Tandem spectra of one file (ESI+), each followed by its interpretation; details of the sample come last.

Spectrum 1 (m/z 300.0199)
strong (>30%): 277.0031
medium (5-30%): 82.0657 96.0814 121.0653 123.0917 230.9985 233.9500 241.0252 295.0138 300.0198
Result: By mass alone: 96.0814 C6H10N+, 82.0657 C5H8N+. No formula scored well. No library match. Retention 1.0 min.

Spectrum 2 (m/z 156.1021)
strong (>30%): 86.0970 [C5H12N+ (C3H2O2 lost)]
medium (5-30%): 69.0706 [C5H9+ (C3H5NO2 lost)] 72.9378 88.0399 [C3H6NO2+ (C5H8 lost)] 138.0915 [C8H12NO+ (H2O lost)] 156.1018 [precursor]
weak (<5%): 73.9381 108.0447 [C6H6NO+ (C2H8O lost)] 114.9651 132.9761
Result: Ion C8H14NO2+, likely [M+H]+ of C8H13NO2; structure open. (p = 0.83). Retention 1.0 min.
Structure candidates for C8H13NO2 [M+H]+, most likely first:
  2-butan-2-yl-3-hydroxy-1,2-dihydropyrrol-5-one, CCC(C)C1NC(=O)C=C1O: 0.08
  3-hydroxy-2-(2-methylpropyl)-1,2-dihydropyrrol-5-one, CC(C)CC1NC(=O)C=C1O: 0.05
  none of these: 0.87

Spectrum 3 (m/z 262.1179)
strong (>30%): 91.0548 [C7H7+] 130.0653 [C9H8N+] 175.0867 [C10H11N2O+ (C3H5NO2 lost)] 198.1320 203.0816 [C11H11N2O2+ (C2H5NO lost)] 245.0922 [C13H13N2O3+ (NH3 lost)]
medium (5-30%): 70.0658 [C4H8N+] 137.0794 157.0761 [C10H9N2+] 197.1287
Result: Ion C13H16N3O3+, likely [M+H]+ of C13H15N3O3; structure open. (p = 0.73). Retention 1.0 min.

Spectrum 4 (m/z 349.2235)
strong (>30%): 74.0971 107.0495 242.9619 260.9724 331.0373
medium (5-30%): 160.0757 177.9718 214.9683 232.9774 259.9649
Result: By mass alone: 160.0757 C10H10NO+, 107.0495 C7H7O+. No formula scored well. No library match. Retention 1.0 min.

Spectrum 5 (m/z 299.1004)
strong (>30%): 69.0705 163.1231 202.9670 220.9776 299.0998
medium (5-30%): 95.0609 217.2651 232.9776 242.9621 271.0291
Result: Composition C14H16N2NaO4+; not identified further. Another ion of the same compound would help confirm this. Retention 1.0 min.

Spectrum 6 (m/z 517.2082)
strong (>30%): 107.0494 [C7H7O+] 125.0708 [C6H9N2O+] 152.0582 [C7H8N2O2+•] 153.0659 [C7H9N2O2+] 259.1078 [C14H15N2O3+]
medium (5-30%): 74.0975 [C4H12N+] 203.1173 [C12H15N2O+] 209.1301 231.1127 [C13H15N2O2+] 499.1894
Result: Ion formula probably C28H29N4O6+. (p = 0.85). Retention 1.0 min.

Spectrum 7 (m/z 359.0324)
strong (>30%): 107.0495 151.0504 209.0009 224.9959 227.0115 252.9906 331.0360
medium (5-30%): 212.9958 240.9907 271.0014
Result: By mass alone: 107.0495 C7H7O+. No formula scored well. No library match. Retention 1.1 min.

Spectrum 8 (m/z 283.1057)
strong (>30%): 89.0602 283.1060 [precursor]
medium (5-30%): 133.0856 219.1106 268.9781
weak (<5%): 74.0968 [C4H12N+] 109.1180 222.0097 222.0296 224.9504
Result: Tentatively cyclo(tyrosyl-prolyl), O=C1NC(Cc2ccc(O)cc2)C(=O)N2CCCC12 or a related isomer (C14H16N2O3, [M+Na]+). (p = 0.66). Retention 1.1 min.
Structure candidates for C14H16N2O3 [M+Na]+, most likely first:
  cyclo(tyrosyl-prolyl), O=C1NC(Cc2ccc(O)cc2)C(=O)N2CCCC12: 0.66
  none of these: 0.34

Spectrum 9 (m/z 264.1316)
strong (>30%): 70.0658 [C4H8N+] 71.0691 264.1319 [precursor]
medium (5-30%): 107.0497 [C7H7O+] 108.0530 [C3H7N3Na+] 109.0555 136.0761 [C8H10NO+] 137.0795 138.0818 139.0833
Result: Tentatively CC(C)CC1NC(=O)C(CCC(N)=O)NC1=O or a related isomer (C11H19N3O3, [M+Na]+). Likely class: Carboxylic acids and derivatives. Another ion of the same compound would help confirm this. (p = 0.58). Retention 1.1 min.

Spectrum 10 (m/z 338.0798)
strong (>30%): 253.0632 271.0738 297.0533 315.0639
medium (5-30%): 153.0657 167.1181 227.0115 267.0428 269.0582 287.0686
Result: By mass alone: 153.0657 C7H9N2O2+. No formula scored well. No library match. Retention 1.1 min.

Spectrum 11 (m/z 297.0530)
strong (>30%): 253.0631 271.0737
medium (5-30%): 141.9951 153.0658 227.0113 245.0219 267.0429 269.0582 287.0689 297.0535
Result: Likely iron adduct ion: FeC11H17N2O4+. (p = 0.79). Retention 1.1 min.

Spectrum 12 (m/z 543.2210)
strong (>30%): 283.1052 [C14H16N2NaO3+]
medium (5-30%): 70.0657 [C4H8N+] 74.0971 [C4H12N+] 181.1341 [C10H17N2O+] 261.1237 [C14H17N2O3+] 262.1263 319.1135
weak (<5%): 265.0156 282.0931 441.8526
Result: Ion formula probably C28H32N4NaO6+. (p = 0.69). Retention 1.1 min.

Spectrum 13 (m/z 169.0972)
strong (>30%): 70.0658 [C4H8N+ (C4H5NO2 lost)] 113.1077 [C6H13N2+ (C2O2 lost)] 124.1123 141.1024 [C7H13N2O+ (CO lost)] 169.0966 [precursor]
medium (5-30%): 72.0450 [C3H6NO+ (C5H7NO lost)] 72.0815 [C4H10N+ (C4H3NO2 lost)] 98.0605 [C5H8NO+ (C3H5NO lost)] 99.0558 [C4H7N2O+ (C4H6O lost)] 141.1386
Result: [M+H]+ of C8H12N2O2; best candidate, uncertain: Cyclo(-Ala-Pro), CC1N=C(O)C2CCCN2C1=O. (p = 0.64). Retention 1.2 min.
Structure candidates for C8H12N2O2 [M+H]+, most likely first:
  Cyclo(-Ala-Pro), CC1N=C(O)C2CCCN2C1=O: 0.64
  3-methyl-6-propan-2-ylidenepiperazine-2,5-dione, CC(C)=C1NC(=O)C(C)NC1=O: 0.03
  none of these: 0.33

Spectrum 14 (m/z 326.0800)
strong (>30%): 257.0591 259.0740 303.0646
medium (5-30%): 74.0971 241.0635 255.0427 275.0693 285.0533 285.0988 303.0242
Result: Likely iron adduct ion: FeC12H20N3O4+. (p = 0.78). Retention 1.2 min.

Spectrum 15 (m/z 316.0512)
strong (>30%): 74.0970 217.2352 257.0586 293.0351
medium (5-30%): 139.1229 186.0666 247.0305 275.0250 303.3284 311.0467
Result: Likely iron adduct ion: FeC14H16N2O3+. (p = 0.58). Retention 1.2 min.

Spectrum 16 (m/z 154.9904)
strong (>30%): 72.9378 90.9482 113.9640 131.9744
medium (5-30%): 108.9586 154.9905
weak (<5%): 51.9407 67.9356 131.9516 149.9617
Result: Likely inorganic or metal-containing ion. (p = 0.80). Retention 1.2 min.

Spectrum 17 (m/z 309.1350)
strong (>30%): 136.0871 [C7H10N3+]
medium (5-30%): 74.0971 119.0611 [C7H7N2+] 137.0713 [C7H9N2O+] 146.0604 [C9H8NO+] 309.1333 [precursor]
weak (<5%): 132.0447 [C8H6NO+] 141.9590 291.1249 303.3145
Result: Ion C17H17N4O2+, likely [M+H]+ of C17H16N4O2; structure open. (p = 0.73). Retention 1.3 min.

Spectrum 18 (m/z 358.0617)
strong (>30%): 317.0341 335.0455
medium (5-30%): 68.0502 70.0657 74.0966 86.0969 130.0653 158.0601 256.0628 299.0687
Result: By mass alone: 158.0601 C10H8NO+, 130.0653 C9H8N+, 86.0969 C5H12N+, 74.0966 C4H12N+, 70.0657 C4H8N+. Possible markers: 130.0653 (indole methylene), 86.0969 (leucine or isoleucine immonium). No formula scored well. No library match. Retention 1.3 min.

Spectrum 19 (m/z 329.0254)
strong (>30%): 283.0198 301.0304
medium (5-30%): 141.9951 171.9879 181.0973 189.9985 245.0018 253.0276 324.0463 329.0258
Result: Precursor loses CO to 301.0304, CH2O2 to 283.0198. Ranked ion formulas (unconfirmed): C11H9N2O10+, score 0.94. If right, neutral C11H8N2O10, [M+H]+. Under C11H9N2O10+: main product ions: 301.0304 C10H9N2O9+, 283.0198 C10H7N2O8+, 189.9985 C5H4NO7+. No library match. Retention 1.3 min.

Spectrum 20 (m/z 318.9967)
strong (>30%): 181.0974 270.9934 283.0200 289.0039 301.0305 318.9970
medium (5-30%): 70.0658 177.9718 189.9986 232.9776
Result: Precursor loses HCl to 283.0200, CH4S to 270.9934. No formula scored well. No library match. Retention 1.3 min.

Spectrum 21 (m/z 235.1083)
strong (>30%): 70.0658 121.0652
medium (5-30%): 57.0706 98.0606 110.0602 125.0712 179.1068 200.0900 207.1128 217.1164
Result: Precursor loses CO to 207.1128. By mass alone: 125.0712 C6H9N2O+, 121.0652 C8H9O+, 110.0602 C6H8NO+, 98.0606 C5H8NO+. No formula scored well. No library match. Retention 1.3 min.

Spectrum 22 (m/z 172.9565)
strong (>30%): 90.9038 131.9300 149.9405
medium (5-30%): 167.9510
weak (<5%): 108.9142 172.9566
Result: Likely inorganic or metal-containing ion. (p = 0.80). Retention 1.4 min.

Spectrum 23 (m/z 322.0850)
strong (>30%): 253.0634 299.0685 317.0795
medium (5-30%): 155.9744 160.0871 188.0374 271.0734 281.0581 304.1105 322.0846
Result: Likely iron adduct ion: FeC13H20N3O3+. (p = 0.69). Retention 1.4 min.

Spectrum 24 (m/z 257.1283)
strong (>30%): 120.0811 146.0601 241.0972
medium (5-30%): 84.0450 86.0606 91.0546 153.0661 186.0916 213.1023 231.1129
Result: Ranked ion formulas (unconfirmed): C15H17N2O2+, score 0.72. If right, neutral C15H16N2O2, [M+H]+. Under C15H17N2O2+: main product ions: 241.0972 C14H13N2O2+, 231.1129 C13H15N2O2+, 213.1023 C13H13N2O+, 186.0916 C12H12NO+, 153.0661 C7H9N2O2+, 146.0601 C9H8NO+, 120.0811 C8H10N+, 91.0546 C7H7+, 86.0606 C4H8NO+, 84.0450 C4H6NO+. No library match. Retention 1.4 min.

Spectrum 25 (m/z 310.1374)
strong (>30%): 292.1266 [C12H19N3NaO4+ (H2O lost)] 310.1384 [precursor]
medium (5-30%): 74.0969 [C4H12N+] 222.1208 [C9H17N3NaO2+ (C3H4O3 lost)]
weak (<5%): 178.0831 [C5H12N3O4+] 183.0921 201.1006 292.1545 303.3305
Result: Ion C12H21N3NaO5+, likely [M+Na]+ of C12H21N3O5; structure open. Likely class: Carboxylic acids and derivatives. (p = 0.87). Retention 1.4 min.

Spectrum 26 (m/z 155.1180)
strong (>30%): 69.0705 [C5H9+ (C3H6N2O lost)] 72.9378 87.0558 [C3H7N2O+ (C5H8 lost)] 99.0557 [C4H7N2O+ (C4H8 lost)] 113.9639 127.1231 [C7H15N2+ (CO lost)] 131.9744 155.1179 [precursor]
medium (5-30%): 86.0970 [C5H12N+ (C3H3NO lost)] 90.9482
Result: Ion C8H15N2O+, likely [M+H]+ of C8H14N2O; structure open. (p = 0.72). Retention 1.4 min.

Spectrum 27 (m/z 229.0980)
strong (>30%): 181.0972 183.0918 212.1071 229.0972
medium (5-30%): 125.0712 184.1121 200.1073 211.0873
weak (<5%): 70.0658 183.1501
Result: Ion C13H13N2O2+, likely [M+H]+ of C13H12N2O2; structure open. Retention 1.4 min.

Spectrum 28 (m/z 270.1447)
strong (>30%): 86.0970 [C5H12N+] 197.1286 [C10H17N2O2+ (C2H3NO2 lost)] 225.1230 [C11H17N2O3+ (CH3NO lost)]
medium (5-30%): 69.0705 [C5H9+] 87.0558 [C3H7N2O+] 110.0969 [C7H12N+] 156.1021 [C8H14NO2+] 157.0611 [C6H9N2O3+] 195.1127 [C10H15N2O2+ (C2H5NO2 lost)] 270.1459 [precursor]
Result: Ion formula probably C12H20N3O4+. Likely class: Carboxylic acids and derivatives. (p = 0.89). Retention 1.5 min.

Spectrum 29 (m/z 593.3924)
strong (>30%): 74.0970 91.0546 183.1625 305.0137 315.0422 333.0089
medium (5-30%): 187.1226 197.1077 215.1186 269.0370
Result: By mass alone: 91.0546 C7H7+, 74.0970 C4H12N+. Possible markers: 91.0546 (benzyl or tropylium). No formula scored well. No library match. Retention 1.5 min.

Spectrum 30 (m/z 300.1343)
strong (>30%): 70.0658 [C4H8N+] 139.0867 [C7H11N2O+] 155.0815 [C7H11N2O2+] 157.0761 [C10H9N2+] 175.0867 [C10H11N2O+] 254.1288 [C15H16N3O+ (CH2O2 lost)] 282.1236 [C16H16N3O2+ (H2O lost)] 300.1346 [precursor]
medium (5-30%): 167.0815 [C8H11N2O2+] 185.0710 [C11H9N2O+]
Result: Tentatively O=C1C2CC3(O)c4ccccc4NC3N2C(=O)C2CCCN12 or a related isomer (C16H17N3O3, [M+H]+). Likely class: Indoles and derivatives. (p = 0.53). Retention 1.5 min.
Structure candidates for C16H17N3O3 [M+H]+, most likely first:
  O=C1C2CC3(O)c4ccccc4NC3N2C(=O)C2CCCN12: 0.53
  none of these: 0.47

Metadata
Organism: Bacillus subtilis
Study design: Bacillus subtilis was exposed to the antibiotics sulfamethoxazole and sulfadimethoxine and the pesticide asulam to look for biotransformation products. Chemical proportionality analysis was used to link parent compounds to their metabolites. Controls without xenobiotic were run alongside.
Treatment: sulfadimethoxine
Project: ChemProp2-Xenobiotic Metabolism
